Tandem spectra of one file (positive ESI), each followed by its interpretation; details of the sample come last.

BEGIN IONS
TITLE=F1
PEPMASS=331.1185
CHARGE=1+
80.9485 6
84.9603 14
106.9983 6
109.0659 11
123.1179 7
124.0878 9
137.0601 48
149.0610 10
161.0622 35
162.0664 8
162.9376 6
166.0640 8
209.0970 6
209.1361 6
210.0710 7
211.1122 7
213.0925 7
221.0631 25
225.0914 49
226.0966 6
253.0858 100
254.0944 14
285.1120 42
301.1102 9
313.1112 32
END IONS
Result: Composition C18H19O6+; not identified further. A better scan would help confirm this. (p = 0.98). Elutes at 3.2 min.
Annotated peaks: 285.1120 = C17H17O4+ loss of CH2O2; 254.0944 = C16H14O3+•; 253.0858 = C16H13O3+ loss of C2H6O3; 225.0914 = C15H13O2+ loss of C3H6O4; 211.1122 = C15H15O+ loss of C3H4O5; 209.0970 = C15H13O+ loss of C3H6O5; 137.0601 = C8H9O2+ loss of C10H10O4; 106.9983 = C2H3O5+

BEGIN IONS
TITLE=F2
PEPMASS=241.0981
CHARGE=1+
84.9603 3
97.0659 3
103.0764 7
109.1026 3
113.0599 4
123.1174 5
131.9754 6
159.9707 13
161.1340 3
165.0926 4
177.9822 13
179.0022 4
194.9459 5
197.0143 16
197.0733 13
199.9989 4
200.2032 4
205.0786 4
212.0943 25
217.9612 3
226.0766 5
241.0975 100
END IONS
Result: By mass alone: 123.1174 C9H15+, 113.0599 C6H9O2+. Elutes at 3.2 min.

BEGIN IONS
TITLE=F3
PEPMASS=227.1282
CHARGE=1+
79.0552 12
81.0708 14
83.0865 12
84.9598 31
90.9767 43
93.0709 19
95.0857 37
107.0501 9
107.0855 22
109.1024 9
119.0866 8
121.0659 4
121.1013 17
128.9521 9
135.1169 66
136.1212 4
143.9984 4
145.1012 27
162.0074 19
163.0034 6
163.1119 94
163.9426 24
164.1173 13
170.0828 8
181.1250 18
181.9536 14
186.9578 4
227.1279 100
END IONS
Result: C12H19O4+; most likely C12H18O4 as [M+H]+. No structure assigned. A better scan would help confirm this. (p = 0.76). Elutes at 3.4 min.
Annotated peaks: 227.1279 = C12H19O4+ (precursor); 163.1119 = C11H15O+ loss of CH2O2 + H2O; 145.1012 = C11H13+ loss of CH6O4; 135.1169 = C10H15+ loss of C2H4O4; 121.1013 = C9H13+ loss of C3H6O4; 107.0855 = C8H11+ loss of C4H8O4; 107.0501 = C7H7O+ loss of C5H12O3; 95.0857 = C7H11+ loss of C5H8O4; 93.0709 = C7H9+ loss of C5H10O4; 83.0865 = C6H11+ loss of C6H8O4; 81.0708 = C6H9+ loss of C6H10O4; 79.0552 = C6H7+ loss of C6H12O4

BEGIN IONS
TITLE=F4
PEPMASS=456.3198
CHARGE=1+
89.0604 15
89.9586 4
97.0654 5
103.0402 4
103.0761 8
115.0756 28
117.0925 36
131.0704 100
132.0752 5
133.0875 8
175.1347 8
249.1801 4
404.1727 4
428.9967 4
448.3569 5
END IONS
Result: By mass alone: 131.0704 C6H11O3+, 115.0756 C6H11O2+, 103.0761 C5H11O2+, 97.0654 C6H9O+, 89.0604 C4H9O2+. Possible markers: 89.0604 (polyethylene glycol unit). Elutes at 3.5 min.

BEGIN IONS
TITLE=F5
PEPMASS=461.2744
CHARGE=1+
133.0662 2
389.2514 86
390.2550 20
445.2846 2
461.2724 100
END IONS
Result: Tentatively CCCCCCOCCOCCOCCOCCOCCOCCOCCC(=O)O or a related isomer (C21H42O9, [M+Na]+). Class: Carboxylic acids and derivatives. (p = 0.51). Elutes at 3.6 min.
Candidates for C21H42O9 [M+Na]+, with the chance of each: CCCCCCOCCOCCOCCOCCOCCOCCOCCC(=O)O, p=38%; CC(O)COC(C)COC(C)COC(C)COC(C)COC(C)COCCC(=O)O, p=17%; CC(O)COC(C)COC(C)COC(C)COC(C)COC(C)COC(C)C(=O)O (in silico), p=3%; not listed, p=42%
Annotated peaks: 461.2724 = C21H42NaO9+ (precursor); 389.2514 = C18H38NaO7+ loss of C3H4O2

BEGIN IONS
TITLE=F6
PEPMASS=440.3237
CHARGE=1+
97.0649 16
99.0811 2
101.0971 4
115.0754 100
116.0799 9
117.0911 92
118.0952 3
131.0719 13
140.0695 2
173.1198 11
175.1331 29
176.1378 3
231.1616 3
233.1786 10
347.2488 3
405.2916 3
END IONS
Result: C21H46NO8+; most likely C21H42O8 as [M+NH4]+. No structure assigned. Class: Organooxygen compounds. A better scan would help confirm this. (p = 0.88). Elutes at 3.6 min.
Candidates for C21H42O8 [M+NH4]+, with the chance of each: CC(O)COC(C)COC(C)COC(C)COC(C)COC(C)COCC1CO1 (in silico), p=10%; not listed, p=90%
Annotated peaks: 175.1331 = C9H19O3+; 173.1198 = C12H15N+•; 117.0911 = C6H13O2+; 115.0754 = C6H11O2+; 101.0971 = C6H13O+; 97.0649 = C6H9O+

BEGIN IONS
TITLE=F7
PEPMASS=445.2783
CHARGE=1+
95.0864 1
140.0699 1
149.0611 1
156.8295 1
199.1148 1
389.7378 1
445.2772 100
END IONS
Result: Composition C21H42NaO8+; not identified further. Another ion of the same compound would help confirm this. Elutes at 3.6 min.

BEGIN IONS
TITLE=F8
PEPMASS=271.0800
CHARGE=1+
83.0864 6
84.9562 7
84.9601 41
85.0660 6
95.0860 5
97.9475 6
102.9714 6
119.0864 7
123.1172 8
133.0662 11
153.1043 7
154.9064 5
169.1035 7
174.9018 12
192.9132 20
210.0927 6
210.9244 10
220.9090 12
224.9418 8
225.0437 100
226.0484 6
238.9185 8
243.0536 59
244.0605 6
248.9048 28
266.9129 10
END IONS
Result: By mass alone: 119.0864 C9H11+, 95.0860 C7H11+. Elutes at 3.7 min.

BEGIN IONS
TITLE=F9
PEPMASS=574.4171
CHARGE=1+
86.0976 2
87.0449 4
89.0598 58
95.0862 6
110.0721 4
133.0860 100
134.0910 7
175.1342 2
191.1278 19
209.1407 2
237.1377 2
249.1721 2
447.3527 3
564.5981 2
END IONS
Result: C27H60NO11+; most likely C27H56O11 as [M+NH4]+. No structure assigned. Class: Organooxygen compounds. (p = 0.88). Elutes at 3.7 min.
Candidates for C27H56O11 [M+NH4]+, with the chance of each: CC(CO)OCC(C)OCC(C)OCC(C)OCC(C)OCC(C)OCC(C)OCCOCCOCCO (in silico), p=14%; not listed, p=86%
Annotated peaks: 191.1278 = C9H19O4+; 133.0860 = C6H13O3+; 95.0862 = C7H11+; 89.0598 = C4H9O2+

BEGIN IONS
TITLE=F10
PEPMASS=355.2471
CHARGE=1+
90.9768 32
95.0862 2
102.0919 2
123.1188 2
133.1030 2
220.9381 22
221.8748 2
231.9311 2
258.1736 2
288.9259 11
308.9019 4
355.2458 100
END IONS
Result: By mass alone: 102.0919 C5H12NO+, 95.0862 C7H11+. Elutes at 3.7 min.

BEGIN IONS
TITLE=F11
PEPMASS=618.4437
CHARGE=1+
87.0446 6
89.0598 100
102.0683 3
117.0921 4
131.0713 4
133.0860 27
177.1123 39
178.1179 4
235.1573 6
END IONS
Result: C29H64NO12+; most likely C29H60O12 as [M+NH4]+. No structure assigned. Class: Organooxygen compounds. (p = 0.89). Elutes at 3.7 min.
Candidates for C29H60O12 [M+NH4]+, with the chance of each: CC(CO)OCC(C)OCC(C)OCC(C)OCC(C)OCC(C)OCC(C)OCCOCCOCCOCCO (in silico), p=10%; not listed, p=90%
Annotated peaks: 177.1123 = C8H17O4+; 133.0860 = C6H13O3+; 131.0713 = C6H11O3+; 89.0598 = C4H9O2+; 87.0446 = C4H7O2+

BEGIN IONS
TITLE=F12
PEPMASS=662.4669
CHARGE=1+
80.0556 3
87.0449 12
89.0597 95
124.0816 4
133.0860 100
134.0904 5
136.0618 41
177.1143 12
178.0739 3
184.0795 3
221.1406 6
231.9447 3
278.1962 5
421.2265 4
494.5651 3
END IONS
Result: C31H68NO13+; most likely C31H64O13 as [M+NH4]+. No structure assigned. (p = 0.73). Elutes at 3.8 min.
Candidates for C31H64O13 [M+NH4]+, with the chance of each: CCCCCCCOCCOCCOCCOCCOCCOCCOCCOCCOCCOCCOCCOCCO, p=19%; CC(CO)OCC(C)OCC(C)OCC(C)OCC(C)OCC(C)OCC(C)OCCOCCOCCOCCOCCO (in silico), p=7%; not listed, p=74%
Annotated peaks: 278.1962 = C13H28NO5+; 177.1143 = C11H15NO+•; 133.0860 = C6H13O3+; 89.0597 = C4H9O2+; 87.0449 = C4H7O2+

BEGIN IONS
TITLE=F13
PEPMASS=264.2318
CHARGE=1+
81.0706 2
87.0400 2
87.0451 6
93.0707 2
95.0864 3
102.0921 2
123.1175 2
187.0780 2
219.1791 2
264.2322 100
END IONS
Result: Tentative composition C17H30NO+. A better scan would help confirm this. Elutes at 3.8 min.

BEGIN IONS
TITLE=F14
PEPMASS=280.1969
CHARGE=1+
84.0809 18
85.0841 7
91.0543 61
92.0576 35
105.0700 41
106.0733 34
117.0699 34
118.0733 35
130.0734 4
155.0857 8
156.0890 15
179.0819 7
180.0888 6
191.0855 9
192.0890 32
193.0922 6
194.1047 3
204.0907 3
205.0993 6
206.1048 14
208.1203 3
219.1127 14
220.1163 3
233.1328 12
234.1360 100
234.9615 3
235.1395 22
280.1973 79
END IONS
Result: No confident match or formula. Elutes at 3.8 min.

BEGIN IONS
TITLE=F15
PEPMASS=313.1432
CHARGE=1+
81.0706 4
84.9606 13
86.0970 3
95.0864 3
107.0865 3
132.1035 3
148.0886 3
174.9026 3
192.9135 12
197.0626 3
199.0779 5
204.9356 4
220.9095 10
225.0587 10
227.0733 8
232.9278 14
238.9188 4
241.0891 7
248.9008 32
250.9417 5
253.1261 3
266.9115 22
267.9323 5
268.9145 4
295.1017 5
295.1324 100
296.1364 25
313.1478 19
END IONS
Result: Tentative composition C19H21O4+. A better scan would help confirm this. Some main peaks are unassigned, so the spectrum may be mixed. Elutes at 3.9 min.

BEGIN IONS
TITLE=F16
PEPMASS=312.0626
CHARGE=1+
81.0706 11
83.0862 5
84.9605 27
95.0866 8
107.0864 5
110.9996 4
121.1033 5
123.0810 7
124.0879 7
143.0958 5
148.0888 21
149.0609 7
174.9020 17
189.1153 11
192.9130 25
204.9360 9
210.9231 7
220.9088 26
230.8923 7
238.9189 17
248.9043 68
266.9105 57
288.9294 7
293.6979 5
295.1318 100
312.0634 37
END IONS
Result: Tentative composition C18H11NNaO3+. Another ion of the same compound would help confirm this. Some main peaks are unassigned, so the spectrum may be mixed. Elutes at 3.9 min.

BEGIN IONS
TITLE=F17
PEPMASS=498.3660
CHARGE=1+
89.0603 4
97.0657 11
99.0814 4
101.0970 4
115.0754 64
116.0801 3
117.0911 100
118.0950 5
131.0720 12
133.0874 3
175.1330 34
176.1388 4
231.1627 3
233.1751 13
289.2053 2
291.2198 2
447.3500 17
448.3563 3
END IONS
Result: C24H52NO9+; most likely C24H48O9 as [M+NH4]+. No structure assigned. (p = 0.75). Elutes at 4.0 min.
Annotated peaks: 233.1751 = C12H25O4+; 175.1330 = C9H19O3+; 117.0911 = C6H13O2+; 115.0754 = C6H11O2+; 101.0970 = C6H13O+; 97.0657 = C6H9O+; 89.0603 = C4H9O2+

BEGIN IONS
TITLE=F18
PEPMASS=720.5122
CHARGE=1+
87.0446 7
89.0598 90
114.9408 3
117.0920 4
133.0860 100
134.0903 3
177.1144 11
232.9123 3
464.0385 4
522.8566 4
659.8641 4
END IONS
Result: By mass alone: 133.0860 C6H13O3+, 89.0598 C4H9O2+, 87.0446 C4H7O2+. Possible markers: 133.0860 (polyethylene glycol unit), 89.0598 (polyethylene glycol unit). Elutes at 4.0 min.

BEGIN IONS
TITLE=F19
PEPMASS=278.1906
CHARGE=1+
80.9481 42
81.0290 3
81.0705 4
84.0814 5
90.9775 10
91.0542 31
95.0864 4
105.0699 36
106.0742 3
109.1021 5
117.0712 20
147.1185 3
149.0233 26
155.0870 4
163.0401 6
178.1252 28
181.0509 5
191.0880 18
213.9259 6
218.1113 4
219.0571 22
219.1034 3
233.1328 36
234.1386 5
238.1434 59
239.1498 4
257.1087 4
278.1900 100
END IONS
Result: Composition C20H24N+; not identified further. Elutes at 4.1 min.

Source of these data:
Source: Zea mays
Mass spectrometer: Q-Exactive
Study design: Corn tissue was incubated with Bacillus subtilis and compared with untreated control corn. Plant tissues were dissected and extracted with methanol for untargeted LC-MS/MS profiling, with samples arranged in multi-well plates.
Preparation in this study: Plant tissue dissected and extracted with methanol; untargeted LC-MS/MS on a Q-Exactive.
Treatment: untreated control
Material: corn plant tissue
Extract: methanol
Title: Corn-Bacillus Interaction V
MassIVE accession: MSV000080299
